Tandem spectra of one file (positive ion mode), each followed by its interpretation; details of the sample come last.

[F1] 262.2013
227.1641 17 C13H23O3+ (loss of H2O + NH3)
227.1278 15
210.1572 16
209.1539 100 C13H21O2+ (loss of 2 H2O + NH3)
193.0863 10
191.1434 22 C13H19O+ (loss of H9NO3)
191.1069 10
173.1327 14 C13H17+ (loss of H11NO4)
151.1119 26 C10H15O+
133.1014 19 C10H13+
127.1120 27 C8H15O+
127.0756 15 C7H11O2+
123.0806 42 C8H11O+
121.1013 26 C9H13+
109.1013 24 C8H13+
99.0440 12 C5H7O2+
85.0649 12 C5H9O+
71.0494 11 C4H7O+
What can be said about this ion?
Likely formula C13H24O4 ([M+NH4]+, ion C13H28NO4+). Elutes at 156 s.

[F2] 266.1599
249.1473 12
232.1259 13
231.1227 98 C11H19O5+ (loss of H2O + NH3)
214.1157 12
213.1123 100 C11H17O4+ (loss of 2 H2O + NH3)
195.1019 10 C11H15O3+ (loss of H9NO3)
185.1175 21 C10H17O3+ (loss of CH7NO3)
175.0967 56 C8H15O4+ (loss of C3H9NO2)
167.1067 28 C10H15O2+ (loss of CH9NO4)
157.0859 38 C8H13O3+
149.0962 18 C10H13O+
139.0757 9 C8H11O2+
131.0858 8 C10H11+
121.1013 20 C9H13+
111.0805 27 C7H11O+
99.0440 7 C5H7O2+
83.0856 42 C6H11+
55.0547 8 C4H7+
Best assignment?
Tentatively the lipid MG 8:1;O2 (C11H20O6, [M+NH4]+). Elutes at 157 s.

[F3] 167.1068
167.1067 14 C10H15O2+ (precursor)
149.0962 15 C10H13O+ (loss of H2O)
131.0858 10 C10H11+ (loss of 2 H2O)
125.0963 11 C8H13O+ (loss of C2H2O)
123.1169 9 C9H15+ (loss of CO2)
123.0806 11 C8H11O+ (loss of C2H4O)
121.1013 11 C9H13+ (loss of CH2O2)
109.1013 8 C8H13+ (loss of C2H2O2)
109.0649 90 C7H9O+ (loss of C3H6O)
107.0856 24 C8H11+ (loss of C2H4O2)
102.9703 10
95.0491 10 C6H7O+ (loss of C4H8O)
93.0699 12 C7H9+ (loss of C3H6O2)
89.0597 8
84.9598 100
81.0700 18 C6H9+ (loss of C4H6O2)
79.0544 11 C6H7+ (loss of C4H8O2)
71.0494 6 C4H7O+ (loss of C6H8O)
Identity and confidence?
The ion is C10H15O2+. Elutes at 157 s.

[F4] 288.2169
255.1227 30
237.1123 39
235.1330 24
225.1485 27 C13H21O3+ (loss of C2H9NO)
217.1224 29
209.1538 26 C13H21O2+ (loss of C2H9NO2)
207.1383 100 C13H19O2+ (loss of C2H11NO2)
195.1020 29
189.1277 24 C13H17O+ (loss of C2H13NO3)
153.0911 23 C9H13O2+
149.0963 27 C10H13O+
135.0808 20 C9H11O+
127.0756 34 C7H11O2+
125.0963 28 C8H13O+
121.0649 30 C8H9O+
99.0441 64 C5H7O2+
93.0699 21 C7H9+
59.0496 25 C3H7O+
What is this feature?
Likely formula C15H26O4 ([M+NH4]+, ion C15H30NO4+). A better scan would help confirm this. Elutes at 158 s.

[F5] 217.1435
217.1434 94 C11H21O4+ (precursor)
183.1018 35 C10H15O3+ (loss of CH6O)
165.0911 18 C10H13O2+ (loss of CH8O2)
155.1069 17 C9H15O2+ (loss of C2H6O2)
153.0911 19 C9H13O2+ (loss of C2H8O2)
151.0755 51 C9H11O2+ (loss of C2H10O2)
125.0963 65 C8H13O+ (loss of C3H8O3)
123.0807 31 C8H11O+ (loss of C3H10O3)
107.0856 43 C8H11+
97.1013 100 C7H13+
97.0649 19 C6H9O+
83.0856 33 C6H11+
81.0701 28 C6H9+
79.0544 50 C6H7+
71.0494 25 C4H7O+
67.0546 21 C5H7+
57.0339 23 C3H5O+
55.0547 67 C4H7+
Annotation?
Tentatively the lipid MG 8:1 (C11H20O4, [M+H]+). Elutes at 158 s.

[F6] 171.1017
171.1017 13 C9H15O3+ (precursor)
154.1228 42
153.0911 26 C9H13O2+ (loss of H2O)
144.1103 9
143.1069 100 C8H15O2+ (loss of CO)
142.1468 9
125.0964 58 C8H13O+ (loss of CH2O2)
109.1013 26 C8H13+ (loss of CH2O3)
107.0856 43 C8H11+ (loss of CH2O2 + H2O)
100.1121 18
97.1013 13 C7H13+ (loss of C2H2O3)
93.0699 10 C7H9+ (loss of C2H6O3)
83.0856 10 C6H11+ (loss of C3H4O3)
81.0700 14 C6H9+ (loss of C3H6O3)
71.0494 30 C4H7O+
69.0702 9 C5H9+
67.0546 12 C5H7+
56.0500 15
Which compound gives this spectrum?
Likely formula C9H14O3 ([M+H]+, ion C9H15O3+). Elutes at 158 s.

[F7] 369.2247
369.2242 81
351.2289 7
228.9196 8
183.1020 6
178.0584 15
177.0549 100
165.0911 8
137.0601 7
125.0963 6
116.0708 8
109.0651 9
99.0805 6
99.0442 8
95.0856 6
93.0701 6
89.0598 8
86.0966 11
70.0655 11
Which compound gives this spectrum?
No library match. No formula scored well. Small ions: 137.0601 C8H9O2+, 125.0963 C8H13O+, 116.0708 C5H10NO2+, 109.0651 C7H9O+, 99.0805 C6H11O+, 99.0442 C5H7O2+, 95.0856 C7H11+, 93.0701 C7H9+, 89.0598 C4H9O2+, 86.0966 C5H12N+, 70.0655 C4H8N+. Elutes at 158 s.

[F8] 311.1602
311.1604 100 C15H23N2O5+ (precursor)
294.1124 6
293.1496 8 C15H21N2O4+ (loss of H2O)
234.0915 3
226.0524 3
205.0973 2 C11H13N2O2+
188.0709 8
169.0970 3 C8H13N2O2+
141.0662 22 C6H9N2O2+
131.0688 2
130.0654 19 C9H8N+
125.0964 4 C8H13O+
123.0806 2 C8H11O+
116.0708 4 C5H10NO2+
107.0492 6 C7H7O+
99.0805 3 C6H11O+
99.0442 2 C5H7O2+
71.0858 6 C5H11+
What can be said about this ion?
Ion formula probably C15H23N2O5+. This spectrum alone may not be enough to confirm it. Elutes at 159 s.

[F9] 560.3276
387.1324 11
231.0542 15
199.0606 6 C9H11O5+
183.0542 18
182.0533 51
181.0498 100 C9H9O4+
177.1125 6 C8H17O4+
155.0705 16 C8H11O3+
133.0862 29 C6H13O3+
111.0442 11 C6H7O2+
99.0442 18 C5H7O2+
89.0598 50 C4H9O2+
87.0441 22 C4H7O2+
86.0965 9
83.0493 5 C5H7O+
81.0337 7 C5H5O+
70.0655 5
69.0338 8 C4H5O+
Annotation?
Likely formula C24H46O13 ([M+NH4]+, ion C24H50NO13+). Elutes at 159 s.

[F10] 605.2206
177.1125 6 C8H17O4+
173.0811 4
155.0704 13 C8H11O3+
137.0602 5 C8H9O2+
134.0895 4
133.0863 43 C6H13O3+
131.0706 4 C6H11O3+
129.0549 4
125.0600 9 C7H9O2+
111.0442 17 C6H7O2+
99.0441 32 C5H7O2+
95.0492 4
90.0631 7
89.0598 100 C4H9O2+
87.0442 36 C4H7O2+
83.0493 11 C5H7O+
73.0287 5 C3H5O2+
69.0338 15 C4H5O+
Best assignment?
Tentatively Lyoniresinol 9'-glucoside, COc1cc(C2c3c(cc(OC)c(O)c3OC)CC(CO)C2COC2OC(CO)C(O)C(O)C2O)cc(OC)c1O or a related isomer (C28H38O13, [M+Na]+). Class: Lignan glycosides. Another ion of the same compound would help confirm this. Elutes at 160 s.

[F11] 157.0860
146.9616 5
139.0757 5 C8H11O2+ (loss of H2O)
135.9457 11
128.9510 19
125.0028 45
111.0806 10 C7H11O+ (loss of CH2O2)
106.9921 50
97.0649 8 C6H9O+ (loss of C2H4O2)
97.0077 20
95.0855 5 C7H11+ (loss of CH2O3)
93.0699 6 C7H9+ (loss of CH2O2 + H2O)
84.0890 6
83.0856 100 C6H11+ (loss of C2H2O3)
78.9972 9
69.0702 37 C5H9+ (loss of C3H4O3)
55.9349 12
55.0547 58 C4H7+
55.0184 7 C3H3O+
Which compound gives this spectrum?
Likely formula C8H12O3 ([M+H]+, ion C8H13O3+). Elutes at 161 s.
Ranked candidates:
  Suberic acid, O=C(O)CCCCCCC(=O)O as [M+H-H2O]+, p=0.19
  4,4-dimethyloxepane-2,7-dione, CC1(C)CCC(=O)OC(=O)C1 as [M+H]+, p=0.06
  3-ethyl-3-methyloxane-2,6-dione, CCC1(C)CCC(=O)OC1=O as [M+H]+, p=0.05
  3,3-dimethyloxepane-2,7-dione, CC1(C)CCCC(=O)OC1=O as [M+H]+, p=0.04
  oxonane-2,9-dione, O=C1CCCCCCC(=O)O1 as [M+H]+, p=0.04
  not listed, p=0.62

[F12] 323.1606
200.0924 6 C9H14NO4+
183.0849 9
183.0657 5 C9H11O4+
182.0816 98 C9H12NO3+
165.0741 10
165.0548 8 C9H9O3+
164.0706 97 C9H10NO2+
137.0602 5 C8H9O2+
136.0761 12 C8H10NO+
126.0917 100 C7H12NO+
124.0760 23 C7H10NO+
83.0857 20 C6H11+
55.0548 13 C4H7+
Best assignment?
Ion formula probably C16H23N2O5+. Another ion of the same compound would help confirm this. Elutes at 163 s.

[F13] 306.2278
290.1747 9
243.1592 36 C13H23O4+ (loss of C2H9NO)
229.0863 7
225.1486 6 C13H21O3+ (loss of C2H11NO2)
207.1384 10 C13H19O2+ (loss of C2H13NO3)
153.0913 5 C9H13O2+
152.0569 10
149.0965 5 C10H13O+
143.1068 5 C8H15O2+
137.0965 4 C9H13O+
125.0964 7 C8H13O+
123.0807 6 C8H11O+
109.0650 6 C7H9O+
107.0857 7 C8H11+
99.0441 7 C5H7O2+
85.0649 9 C5H9O+
83.0492 4 C5H7O+
59.0496 100 C3H7O+
Annotation?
Likely formula C15H28O5 ([M+NH4]+, ion C15H32NO5+). Elutes at 164 s.

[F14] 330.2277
267.1592 29 C15H23O4+ (loss of C2H9NO)
249.1487 26 C15H21O3+ (loss of C2H11NO2)
231.1383 25 C15H19O2+ (loss of C2H13NO3)
209.1177 46
175.1193 87
167.1070 26 C10H15O2+
158.0925 62
155.1069 100 C9H15O2+
151.0756 33 C9H11O2+
137.0966 34 C9H13O+
127.0757 81 C7H11O2+
119.0858 30 C9H11+
116.0709 32
112.0871 24
109.1014 22 C8H13+
99.0442 44 C5H7O2+
95.0856 43 C7H11+
70.0655 48
Annotation?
Ion formula probably C17H32NO5+. A better scan would help confirm this. Elutes at 167 s.

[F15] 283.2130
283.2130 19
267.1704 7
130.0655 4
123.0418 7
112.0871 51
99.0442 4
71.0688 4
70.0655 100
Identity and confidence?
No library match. Tentative formulas, best first: C14H27N4O2+ 0.22. Small ions: 112.0871 C5H10N3+, 70.0655 C4H8N+. Possible markers: 70.0655 (proline immonium). Elutes at 167 s.

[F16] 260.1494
243.1228 47 C12H19O5+ (loss of NH3)
227.1642 100
225.1122 52 C12H17O4+ (loss of H2O + NH3)
209.1539 77
207.1019 88 C12H15O3+ (loss of 2 H2O + NH3)
191.1434 22
189.0914 17 C12H13O2+ (loss of H9NO3)
183.1020 57 C10H15O3+ (loss of C2H7NO2)
179.1069 50 C11H15O2+ (loss of CH7NO3)
165.0912 16 C10H13O2+ (loss of C2H9NO3)
161.0961 21 C11H13O+ (loss of CH9NO4)
151.1119 43 C10H15O+
143.1069 30 C8H15O2+
127.1120 88 C8H15O+
123.0806 37 C8H11O+
119.0858 15 C9H11+
109.1013 100 C8H13+
99.0441 22 C5H7O2+
Identity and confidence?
Likely formula C12H18O5 ([M+NH4]+, ion C12H22NO5+). Elutes at 168 s.

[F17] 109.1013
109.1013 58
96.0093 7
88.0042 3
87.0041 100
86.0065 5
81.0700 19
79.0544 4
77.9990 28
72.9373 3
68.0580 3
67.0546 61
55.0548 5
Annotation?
The ion is C8H13+. A better scan would help confirm this. Elutes at 170 s.

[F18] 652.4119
646.7656 3
492.5829 3
432.1560 4
344.1716 5 C16H26NO7+
177.1127 6 C8H17O4+
134.0896 6
133.0863 49 C6H13O3+
131.0706 4
129.1024 3
95.0492 5 C6H7O+
90.0631 4
89.0598 100 C4H9O2+
87.0442 15 C4H7O2+
86.0965 7
84.0809 5
81.0337 6 C5H5O+
70.0656 6
What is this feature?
[M+NH4]+ of C28H58O15, probably HO-PEG14-OH, OCCOCCOCCOCCOCCOCCOCCOCCOCCOCCOCCOCCOCCOCCO. Class: Organooxygen compounds. Elutes at 171 s.
Ranked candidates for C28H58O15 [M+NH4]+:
  HO-PEG14-OH, OCCOCCOCCOCCOCCOCCOCCOCCOCCOCCOCCOCCOCCOCCO, p=0.82
  not listed, p=0.18

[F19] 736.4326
199.0967 4 C10H15O4+
177.1124 8 C8H17O4+
173.0814 6 C8H13O4+
155.0706 12 C8H11O3+
133.0862 46 C6H13O3+
131.0707 6 C6H11O3+
125.0602 7 C7H9O2+
111.0442 11 C6H7O2+
99.0441 22 C5H7O2+
95.0491 7 C6H7O+
91.8896 5
91.8871 4
89.0598 100 C4H9O2+
87.0441 30 C4H7O2+
83.0493 10 C5H7O+
81.0337 10 C5H5O+
73.0287 7 C3H5O2+
69.0338 11 C4H5O+
Annotation?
Likely formula C32H62O17 ([M+NH4]+, ion C32H66NO17+). Elutes at 172 s.
Ranked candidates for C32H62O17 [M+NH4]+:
  OCCOCCOCCOCCOCCOCCOCCOC1COC2C(OCCOCCOCCOCCOCCOCCO)COC12 (in silico), p=0.12
  not listed, p=0.88

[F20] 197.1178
197.1178 100 C11H17O3+ (precursor)
180.1021 15
179.1069 93 C11H15O2+ (loss of H2O)
161.0963 22 C11H13O+ (loss of 2 H2O)
158.0029 13
153.0911 13 C9H13O2+ (loss of C2H4O)
151.1120 13 C10H15O+ (loss of CH2O2)
137.0965 12 C9H13O+ (loss of C2H4O2)
135.1172 53 C10H15+ (loss of CH2O3)
133.1015 37 C10H13+ (loss of CH2O2 + H2O)
124.0760 42
121.1013 15 C9H13+ (loss of C2H4O3)
119.0859 17 C9H11+ (loss of C2H6O3)
111.0806 12 C7H11O+ (loss of C4H6O2)
107.0856 37 C8H11+ (loss of C3H6O3)
95.0492 13 C6H7O+
93.0699 15 C7H9+
85.0285 15 C4H5O2+
Best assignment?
Likely Loliolide, CC1(C)CC(O)CC2(C)OC(=O)C=C12 or a close isomer (C11H16O3, [M+H]+). Elutes at 172 s.
Ranked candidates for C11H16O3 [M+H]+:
  Loliolide, CC1(C)CC(O)CC2(C)OC(=O)C=C12, p=0.49
  CCC=CC1=C(CC(C)O)C(=O)OC1 (in silico), p=0.05
  CC(C)(O)C1C2CC3OC(=O)C1C3C2, p=0.04
  not listed, p=0.42

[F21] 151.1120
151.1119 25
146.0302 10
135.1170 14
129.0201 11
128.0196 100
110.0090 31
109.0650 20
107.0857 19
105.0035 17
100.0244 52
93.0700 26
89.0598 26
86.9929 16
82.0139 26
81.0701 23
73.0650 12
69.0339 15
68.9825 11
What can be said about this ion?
The ion is C10H15O+. Much of the strong signal is not assigned to this ion. Elutes at 173 s.

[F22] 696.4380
182.0819 6 C9H12NO3+
177.1126 10 C8H17O4+
133.0863 53 C6H13O3+
131.0861 3
131.0709 5 C6H11O3+
105.0701 4 C8H9+
90.0633 3
89.0598 100 C4H9O2+
87.0441 15 C4H7O2+
83.0494 5 C5H7O+
81.0339 5 C5H5O+
79.0546 4 C6H7+
Identity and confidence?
[M+NH4]+ of C30H62O16, probably HO-PEG15-OH, OCCOCCOCCOCCOCCOCCOCCOCCOCCOCCOCCOCCOCCOCCOCCO. Class: Organooxygen compounds. Elutes at 173 s.
Ranked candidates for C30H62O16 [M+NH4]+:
  HO-PEG15-OH, OCCOCCOCCOCCOCCOCCOCCOCCOCCOCCOCCOCCOCCOCCOCCO, p=0.86
  not listed, p=0.14

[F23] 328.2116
267.1588 71 C15H23O4+ (loss of C2H7NO)
209.1176 55 C12H17O3+
167.1069 71 C10H15O2+
153.0910 55 C9H13O2+
149.0963 55 C10H13O+
136.0761 78 C8H10NO+
127.0757 52 C7H11O2+
125.0964 67 C8H13O+
123.0806 80 C8H11O+
111.0806 60 C7H11O+
109.0649 100 C7H9O+
107.0856 79 C8H11+
99.0441 82 C5H7O2+
95.0855 70 C7H11+
95.0492 79 C6H7O+
89.0597 52
85.0649 62 C5H9O+
71.0495 66 C4H7O+
Best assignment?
Ion formula probably C17H30NO5+. A better scan would help confirm this. Elutes at 177 s.

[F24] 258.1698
258.1701 56 C13H24NO4+ (precursor)
225.1486 100
223.1329 20 C13H19O3+ (loss of H2O + NH3)
223.0965 24
222.1491 16 C13H20NO2+ (loss of 2 H2O)
207.1383 60
205.0862 26
187.0760 19
177.1275 22 C12H17O+ (loss of CH7NO3)
143.1070 17 C8H15O2+
137.0965 16 C9H13O+
125.0964 16 C8H13O+
123.0807 16 C8H11O+
119.0858 23 C9H11+
107.0857 18 C8H11+
99.0441 48 C5H7O2+
95.0855 22 C7H11+
86.0602 18 C4H8NO+
What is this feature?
Ion formula probably C13H24NO4+. Elutes at 177 s.

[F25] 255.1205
255.1204 100 C11H20NaO5+ (precursor)
239.1488 9
219.1380 5
167.0856 13
161.0961 6 C11H13O+ (loss of H7NaO4)
139.0757 5 C8H11O2+
135.0807 5 C9H11O+
133.1014 5 C10H13+
133.0865 7 C6H13O3+
123.0807 6 C8H11O+
109.0649 8 C7H9O+
107.0856 6 C8H11+
97.0648 5 C6H9O+
95.0855 11 C7H11+
93.0699 6 C7H9+
89.0597 13 C4H9O2+
87.0442 5 C4H7O2+
81.0700 11 C6H9+
What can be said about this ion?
Likely formula C11H20O5 ([M+Na]+, ion C11H20NaO5+). Another ion of the same compound would help confirm this. Elutes at 179 s.

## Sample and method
Source: Homo sapiens
MS platform: Q Exactive
Study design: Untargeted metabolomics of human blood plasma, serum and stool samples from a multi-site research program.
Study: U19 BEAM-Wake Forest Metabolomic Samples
